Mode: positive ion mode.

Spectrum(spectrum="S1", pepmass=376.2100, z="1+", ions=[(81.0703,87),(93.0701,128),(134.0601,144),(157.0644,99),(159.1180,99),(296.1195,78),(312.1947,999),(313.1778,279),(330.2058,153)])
Tentative composition C21H30NO5+. It comes off at 4.2 min.
Fragment ions: 330.2058 = C20H28NO3+ loss of CH2O2; 312.1947 = C20H26NO2+ loss of CH2O2 + H2O; 157.0644 = C11H9O+; 134.0601 = C8H8NO+; 93.0701 = C7H9+; 81.0703 = C6H9+

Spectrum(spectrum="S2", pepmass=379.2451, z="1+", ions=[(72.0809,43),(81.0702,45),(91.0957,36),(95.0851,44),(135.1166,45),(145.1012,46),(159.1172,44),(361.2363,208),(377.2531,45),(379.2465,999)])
Tentative composition C20H36NaO5+. It comes off at 4.2 min.

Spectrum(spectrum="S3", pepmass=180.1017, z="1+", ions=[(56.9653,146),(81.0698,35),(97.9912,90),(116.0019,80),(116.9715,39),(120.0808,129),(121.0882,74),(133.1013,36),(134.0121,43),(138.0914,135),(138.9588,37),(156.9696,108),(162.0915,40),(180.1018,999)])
Ion formula C10H14NO2+; adduct and structure open. It comes off at 4.3 min.

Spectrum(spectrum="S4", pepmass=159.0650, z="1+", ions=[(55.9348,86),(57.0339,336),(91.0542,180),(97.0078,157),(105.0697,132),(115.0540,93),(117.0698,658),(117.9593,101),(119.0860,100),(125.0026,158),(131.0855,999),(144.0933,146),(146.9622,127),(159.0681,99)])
Tentative composition C7H11O4+. A better scan would help confirm this. It comes off at 4.3 min.

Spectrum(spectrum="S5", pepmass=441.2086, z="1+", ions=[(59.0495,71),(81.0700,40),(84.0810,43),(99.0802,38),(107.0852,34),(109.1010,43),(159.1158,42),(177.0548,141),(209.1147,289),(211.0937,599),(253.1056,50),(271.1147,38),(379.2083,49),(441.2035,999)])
Small ions: 109.1010 C8H13+, 107.0852 C8H11+, 99.0802 C6H11O+, 84.0810 C5H10N+, 81.0700 C6H9+, 59.0495 C3H7O+. No confident formula. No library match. It comes off at 4.3 min.

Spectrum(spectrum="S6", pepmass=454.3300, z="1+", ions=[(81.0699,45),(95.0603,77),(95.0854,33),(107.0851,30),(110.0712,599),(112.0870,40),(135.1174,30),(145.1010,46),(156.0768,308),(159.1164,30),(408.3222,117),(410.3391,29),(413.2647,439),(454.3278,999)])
Small ions: 156.0768 C6H10N3O2+, 145.1010 C11H13+, 112.0870 C5H10N3+, 110.0712 C5H8N3+, 107.0851 C8H11+, 95.0854 C7H11+, 95.0603 C5H7N2+, 81.0699 C6H9+. Commonly read as 110.0712 (histidine immonium), though other structures fit. No confident formula. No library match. It comes off at 4.3 min.

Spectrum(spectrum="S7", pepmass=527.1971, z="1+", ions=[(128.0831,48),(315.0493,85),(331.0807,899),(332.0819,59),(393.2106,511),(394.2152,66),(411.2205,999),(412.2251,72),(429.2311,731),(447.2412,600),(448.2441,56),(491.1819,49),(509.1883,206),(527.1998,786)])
Mass differences fit H2O to 509.1883, SO3 to 447.2412. Tentative formulas, best first: C25H36ClN2O6S+ (81% of fragment height). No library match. It comes off at 4.3 min.

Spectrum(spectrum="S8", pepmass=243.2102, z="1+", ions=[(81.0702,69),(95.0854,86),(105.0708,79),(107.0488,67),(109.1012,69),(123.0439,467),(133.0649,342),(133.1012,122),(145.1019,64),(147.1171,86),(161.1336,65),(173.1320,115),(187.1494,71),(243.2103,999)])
Ion formula C18H27+; adduct and structure open. A better scan would help confirm this. It comes off at 4.4 min.

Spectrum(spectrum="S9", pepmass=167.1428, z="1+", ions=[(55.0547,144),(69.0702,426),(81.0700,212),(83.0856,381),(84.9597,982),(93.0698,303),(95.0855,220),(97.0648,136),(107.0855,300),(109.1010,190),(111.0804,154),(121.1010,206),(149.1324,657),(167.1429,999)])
Ion formula C11H19O+; adduct and structure open. It comes off at 4.4 min.
Fragment ions: 167.1429 = C11H19O+ precursor; 149.1324 = C11H17+ loss of H2O; 121.1010 = C9H13+ loss of C2H6O; 111.0804 = C7H11O+ loss of C4H8; 109.1010 = C8H13+ loss of C3H6O; 107.0855 = C8H11+ loss of C3H8O; 97.0648 = C6H9O+ loss of C5H10; 95.0855 = C7H11+ loss of C4H8O; 93.0698 = C7H9+ loss of C4H10O; 83.0856 = C6H11+ loss of C5H8O; 81.0700 = C6H9+ loss of C5H10O; 69.0702 = C5H9+ loss of C6H10O; 55.0547 = C4H7+

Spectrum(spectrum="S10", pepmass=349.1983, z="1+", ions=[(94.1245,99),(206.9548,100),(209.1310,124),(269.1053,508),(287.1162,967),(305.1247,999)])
Tentative composition C18H30NaO5+. A better scan would help confirm this. Much of the strong signal is not assigned to this ion. It comes off at 4.4 min.

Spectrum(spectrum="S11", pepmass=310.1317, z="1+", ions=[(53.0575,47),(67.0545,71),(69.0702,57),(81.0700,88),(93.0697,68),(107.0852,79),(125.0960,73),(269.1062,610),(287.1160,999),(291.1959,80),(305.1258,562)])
Small ions: 125.0960 C8H13O+, 107.0852 C8H11+, 93.0697 C7H9+, 81.0700 C6H9+, 69.0702 C5H9+, 67.0545 C5H7+. No confident formula. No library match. It comes off at 4.4 min.

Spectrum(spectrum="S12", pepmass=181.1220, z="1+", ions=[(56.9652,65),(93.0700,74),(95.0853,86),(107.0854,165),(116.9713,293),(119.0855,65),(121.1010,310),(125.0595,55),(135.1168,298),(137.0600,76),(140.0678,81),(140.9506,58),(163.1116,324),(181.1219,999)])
Likely Dihydroactinidiolide, CC1(C)CCCC2(C)OC(=O)C=C12 (C11H16O2, [M+H]+). It comes off at 4.4 min.
Fragment ions: 181.1219 = C11H17O2+ precursor; 163.1116 = C11H15O+ loss of H2O; 137.0600 = C8H9O2+ loss of C3H8; 135.1168 = C10H15+ loss of CH2O2; 125.0595 = C7H9O2+ loss of C4H8; 121.1010 = C9H13+ loss of C2H4O2; 119.0855 = C9H11+ loss of C2H6O2; 107.0854 = C8H11+ loss of C3H6O2; 95.0853 = C7H11+ loss of C4H6O2; 93.0700 = C7H9+ loss of C4H8O2
Chance of each structure for C11H16O2 [M+H]+: Dihydroactinidiolide, CC1(C)CCCC2(C)OC(=O)C=C12 0.85; something else 0.15

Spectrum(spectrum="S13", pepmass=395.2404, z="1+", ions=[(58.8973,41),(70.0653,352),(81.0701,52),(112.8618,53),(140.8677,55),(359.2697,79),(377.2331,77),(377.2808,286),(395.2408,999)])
Small ions: 81.0701 C6H9+, 70.0653 C4H8N+. Commonly read as 70.0653 (proline immonium), though other structures fit. No confident formula. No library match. It comes off at 4.5 min.

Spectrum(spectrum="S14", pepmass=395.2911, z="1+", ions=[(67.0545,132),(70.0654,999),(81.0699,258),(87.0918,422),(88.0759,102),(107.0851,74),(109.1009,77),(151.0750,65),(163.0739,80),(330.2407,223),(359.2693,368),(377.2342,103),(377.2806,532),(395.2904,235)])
Likely formula C22H38N2O4 ([M+H]+, ion C22H39N2O4+). It comes off at 4.5 min.
Fragment ions: 395.2904 = C22H39N2O4+ precursor; 377.2806 = C22H37N2O3+ loss of H2O; 359.2693 = C22H35N2O2+ loss of 2 H2O; 151.0750 = C9H11O2+; 109.1009 = C8H13+; 107.0851 = C8H11+; 88.0759 = C4H10NO+; 87.0918 = C4H11N2+; 81.0699 = C6H9+; 70.0654 = C4H8N+; 67.0545 = C5H7+

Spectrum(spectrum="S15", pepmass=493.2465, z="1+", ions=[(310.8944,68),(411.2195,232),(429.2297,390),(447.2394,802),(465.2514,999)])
Mass differences fit CO to 465.2514, CH2O2 + H2O to 429.2297. No confident formula. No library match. It comes off at 4.5 min.

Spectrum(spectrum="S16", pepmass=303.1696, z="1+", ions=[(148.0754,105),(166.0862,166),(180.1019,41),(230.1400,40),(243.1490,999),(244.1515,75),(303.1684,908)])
Tentatively CCC1=C(C)C(=O)NC1=Cc1[nH]c(C)c(CCC(=O)O)c1C or a related isomer (C17H22N2O3, [M+H]+). Class: Tetrapyrroles and derivatives. It comes off at 4.6 min.
Fragment ions: 303.1684 = C17H23N2O3+ precursor; 243.1490 = C15H19N2O+ loss of C2H4O2; 180.1019 = C10H14NO2+; 166.0862 = C9H12NO2+; 148.0754 = C9H10NO+
Chance of each structure for C17H22N2O3 [M+H]+: CCC1=C(C)C(=O)NC1=Cc1[nH]c(C)c(CCC(=O)O)c1C 0.29; CCC1=C(CC)C(=Cc2[nH]cc(CCC(=O)O)c2C)NC1=O 0.05; CCC1=C(C)C(=O)NC1=Cc1cc(C)c(CCCC(=O)O)[nH]1 0.04; something else 0.62

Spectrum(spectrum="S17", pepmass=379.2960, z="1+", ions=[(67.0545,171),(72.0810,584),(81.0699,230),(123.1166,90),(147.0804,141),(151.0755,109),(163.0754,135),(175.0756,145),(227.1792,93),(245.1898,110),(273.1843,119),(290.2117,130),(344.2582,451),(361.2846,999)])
Likely formula C22H38N2O3 ([M+H]+, ion C22H39N2O3+). It comes off at 4.6 min.
Fragment ions: 361.2846 = C22H37N2O2+ loss of H2O; 344.2582 = C22H34NO2+ loss of H2O + NH3; 290.2117 = C18H28NO2+ loss of C4H11NO; 245.1898 = C17H25O+; 175.0756 = C11H11O2+; 163.0754 = C10H11O2+; 151.0755 = C9H11O2+; 147.0804 = C10H11O+; 123.1166 = C9H15+; 81.0699 = C6H9+; 72.0810 = C4H10N+; 67.0545 = C5H7+

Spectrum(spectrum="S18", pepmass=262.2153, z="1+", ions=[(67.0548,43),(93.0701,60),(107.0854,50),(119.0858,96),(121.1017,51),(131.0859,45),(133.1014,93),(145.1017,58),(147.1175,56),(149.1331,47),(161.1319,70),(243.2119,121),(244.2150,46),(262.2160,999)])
Tentative composition C17H28NO+. It comes off at 4.6 min.
Fragment ions: 262.2160 = C17H28NO+ precursor; 161.1319 = C12H17+; 149.1331 = C11H17+; 147.1175 = C11H15+; 145.1017 = C11H13+; 133.1014 = C10H13+; 131.0859 = C10H11+; 121.1017 = C9H13+; 119.0858 = C9H11+; 107.0854 = C8H11+; 93.0701 = C7H9+; 67.0548 = C5H7+

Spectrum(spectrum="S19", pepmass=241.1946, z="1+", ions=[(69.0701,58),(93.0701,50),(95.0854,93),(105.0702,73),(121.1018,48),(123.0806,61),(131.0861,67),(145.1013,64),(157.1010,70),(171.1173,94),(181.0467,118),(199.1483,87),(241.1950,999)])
Tentative composition C18H25+. It comes off at 4.6 min.
Fragment ions: 241.1950 = C18H25+ precursor; 199.1483 = C15H19+ loss of C3H6; 171.1173 = C13H15+ loss of C5H10; 157.1010 = C12H13+ loss of C6H12; 145.1013 = C11H13+ loss of C7H12; 131.0861 = C10H11+; 121.1018 = C9H13+; 105.0702 = C8H9+; 95.0854 = C7H11+; 93.0701 = C7H9+; 69.0701 = C5H9+

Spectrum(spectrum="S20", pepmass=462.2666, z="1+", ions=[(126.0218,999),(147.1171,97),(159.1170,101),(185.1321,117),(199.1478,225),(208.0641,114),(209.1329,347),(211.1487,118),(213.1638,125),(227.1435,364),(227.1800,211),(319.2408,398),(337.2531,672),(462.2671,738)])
Tentative composition C26H40NO4S+. It comes off at 4.6 min.
Fragment ions: 462.2671 = C26H40NO4S+ precursor; 337.2531 = C24H33O+; 319.2408 = C24H31+; 227.1800 = C17H23+; 227.1435 = C16H19O+; 213.1638 = C16H21+; 211.1487 = C16H19+; 209.1329 = C16H17+; 208.0641 = C7H14NO4S+; 199.1478 = C15H19+; 185.1321 = C14H17+; 159.1170 = C12H15+; 147.1171 = C11H15+; 126.0218 = C2H8NO3S+

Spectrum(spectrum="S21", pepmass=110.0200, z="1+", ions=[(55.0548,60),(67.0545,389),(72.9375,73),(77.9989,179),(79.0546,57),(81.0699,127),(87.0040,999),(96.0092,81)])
No confident formula. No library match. It comes off at 4.7 min.

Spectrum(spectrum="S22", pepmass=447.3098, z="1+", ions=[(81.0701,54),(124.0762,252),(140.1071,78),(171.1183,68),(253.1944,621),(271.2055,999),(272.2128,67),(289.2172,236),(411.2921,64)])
Likely formula C27H42O5 ([M+H]+, ion C27H43O5+). It comes off at 4.7 min.
Fragment ions: 271.2055 = C19H27O+; 253.1944 = C19H25+; 81.0701 = C6H9+

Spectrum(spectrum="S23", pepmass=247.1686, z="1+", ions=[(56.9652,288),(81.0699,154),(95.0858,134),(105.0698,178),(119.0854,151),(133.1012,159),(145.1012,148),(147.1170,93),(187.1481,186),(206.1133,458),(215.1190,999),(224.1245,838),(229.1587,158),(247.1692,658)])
Ion formula C16H23O2+; adduct and structure open. Much of the strong signal is not assigned to this ion. It comes off at 4.7 min.

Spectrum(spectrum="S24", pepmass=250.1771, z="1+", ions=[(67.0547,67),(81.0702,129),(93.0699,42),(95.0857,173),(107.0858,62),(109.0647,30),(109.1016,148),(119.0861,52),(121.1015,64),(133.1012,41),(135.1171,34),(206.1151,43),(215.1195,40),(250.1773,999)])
Likely formula C13H25NO2 ([M+Na]+, ion C13H25NNaO2+). This ion alone may not settle the call. It comes off at 4.7 min.
Fragment ions: 250.1773 = C13H25NNaO2+ precursor; 206.1151 = C10H17NNaO2+ loss of C3H8; 135.1171 = C10H15+; 133.1012 = C10H13+; 121.1015 = C9H13+; 119.0861 = C9H11+; 109.1016 = C8H13+; 109.0647 = C7H9O+; 107.0858 = C8H11+; 95.0857 = C7H11+; 93.0699 = C7H9+; 81.0702 = C6H9+; 67.0547 = C5H7+

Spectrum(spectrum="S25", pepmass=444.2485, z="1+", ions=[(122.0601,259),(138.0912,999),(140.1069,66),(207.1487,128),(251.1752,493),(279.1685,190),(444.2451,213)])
Small ions: 140.1069 C8H14NO+, 138.0912 C8H12NO+, 122.0601 C7H8NO+. No confident formula. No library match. It comes off at 4.7 min.

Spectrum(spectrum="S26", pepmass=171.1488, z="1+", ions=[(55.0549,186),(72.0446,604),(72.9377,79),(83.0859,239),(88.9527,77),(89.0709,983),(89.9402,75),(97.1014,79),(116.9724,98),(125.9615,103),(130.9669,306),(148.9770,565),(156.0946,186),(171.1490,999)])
[M+H]+ of C9H18N2O; best candidate, uncertain: 3-Cyclohexyl-1,1-dimethylurea, CN(C)C(=O)NC1CCCCC1. It comes off at 4.8 min.
Fragment ions: 171.1490 = C9H19N2O+ precursor; 97.1014 = C7H13+ loss of C2H6N2O; 89.0709 = C3H9N2O+ loss of C6H10; 83.0859 = C6H11+ loss of C3H8N2O; 72.0446 = C3H6NO+ loss of C6H13N; 55.0549 = C4H7+
Chance of each structure for C9H18N2O [M+H]+: 3-Cyclohexyl-1,1-dimethylurea, CN(C)C(=O)NC1CCCCC1 0.58; something else 0.42

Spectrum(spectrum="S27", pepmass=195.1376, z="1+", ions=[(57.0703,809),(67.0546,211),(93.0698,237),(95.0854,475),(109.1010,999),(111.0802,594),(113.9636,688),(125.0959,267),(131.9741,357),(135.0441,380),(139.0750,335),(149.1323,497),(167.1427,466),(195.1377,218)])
Likely formula C12H18O2 ([M+H]+, ion C12H19O2+). It comes off at 4.8 min.
Fragment ions: 195.1377 = C12H19O2+ precursor; 167.1427 = C11H19O+ loss of CO; 149.1323 = C11H17+ loss of CH2O2; 139.0750 = C8H11O2+ loss of C4H8; 125.0959 = C8H13O+ loss of C4H6O; 111.0802 = C7H11O+ loss of C5H8O; 109.1010 = C8H13+ loss of C4H6O2; 95.0854 = C7H11+; 93.0698 = C7H9+; 67.0546 = C5H7+; 57.0703 = C4H9+

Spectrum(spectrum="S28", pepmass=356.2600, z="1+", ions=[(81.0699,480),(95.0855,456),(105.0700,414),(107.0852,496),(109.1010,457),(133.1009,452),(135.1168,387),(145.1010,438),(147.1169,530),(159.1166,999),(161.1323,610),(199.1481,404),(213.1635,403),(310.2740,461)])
Small ions: 161.1323 C12H17+, 159.1166 C12H15+, 147.1169 C11H15+, 145.1010 C11H13+, 135.1168 C10H15+, 133.1009 C10H13+, 109.1010 C8H13+, 107.0852 C8H11+, 105.0700 C8H9+, 95.0855 C7H11+, 81.0699 C6H9+. Tentative formulas, best first: C20H38NO2S+ (86% of fragment height). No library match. It comes off at 4.8 min.

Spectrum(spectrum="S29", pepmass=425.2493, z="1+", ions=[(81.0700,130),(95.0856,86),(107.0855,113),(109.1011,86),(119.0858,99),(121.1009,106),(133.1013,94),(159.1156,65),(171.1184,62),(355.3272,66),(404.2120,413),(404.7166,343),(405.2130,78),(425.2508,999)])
Small ions: 133.1013 C10H13+, 121.1009 C9H13+, 119.0858 C9H11+, 109.1011 C8H13+, 107.0855 C8H11+, 95.0856 C7H11+, 81.0700 C6H9+. No confident formula. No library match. It comes off at 4.9 min.

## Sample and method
Source: Mus musculus
Acquired on: Q Exactive
This injection: extract: methanol-water (1:1); method: C18 reverse phase, positive mode, Q Exactive; treatment: MV; material: stool; sleep: sleep deprivation; time: surgery; latitude and longitude as deposited: 42.06 N, 87.67 W; strain: C57BL/6N
Data set: ONR Primary - Stool
